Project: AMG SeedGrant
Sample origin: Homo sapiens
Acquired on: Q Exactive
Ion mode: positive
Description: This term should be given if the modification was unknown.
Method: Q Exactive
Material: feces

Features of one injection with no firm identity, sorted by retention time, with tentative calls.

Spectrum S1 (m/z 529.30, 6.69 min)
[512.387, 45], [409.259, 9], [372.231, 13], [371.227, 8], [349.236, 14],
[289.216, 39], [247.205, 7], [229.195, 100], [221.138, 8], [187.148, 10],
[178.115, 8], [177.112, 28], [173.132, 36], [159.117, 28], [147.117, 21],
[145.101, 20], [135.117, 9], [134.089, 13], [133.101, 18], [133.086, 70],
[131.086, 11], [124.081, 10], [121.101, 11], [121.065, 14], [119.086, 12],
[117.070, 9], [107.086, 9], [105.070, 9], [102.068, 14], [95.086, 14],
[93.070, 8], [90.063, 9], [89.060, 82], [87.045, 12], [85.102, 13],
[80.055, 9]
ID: Low-mass fragments fit 173.132 C13H17+, 159.117 C12H15+, 147.117 C11H15+, 145.101 C11H13+, 135.117 C10H15+, 131.086 C10H11+, 121.101 C9H13+, 121.065 C8H9O+, 119.086 C9H11+, 117.070 C9H9+, 107.086 C8H11+, 105.070 C8H9+, 95.086 C7H11+, 93.070 C7H9+, 89.060 C4H9O2+, 87.045 C4H7O2+, 85.102 C6H13+. No confident formula. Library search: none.

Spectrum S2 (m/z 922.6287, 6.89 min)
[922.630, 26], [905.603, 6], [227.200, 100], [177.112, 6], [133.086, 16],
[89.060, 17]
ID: Low-mass fragments fit 89.060 C4H9O2+. No confident formula. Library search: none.

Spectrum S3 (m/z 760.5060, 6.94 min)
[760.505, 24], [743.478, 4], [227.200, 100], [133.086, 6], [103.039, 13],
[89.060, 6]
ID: Low-mass fragments fit 103.039 C4H7O3+, 89.060 C4H9O2+. No confident formula. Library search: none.
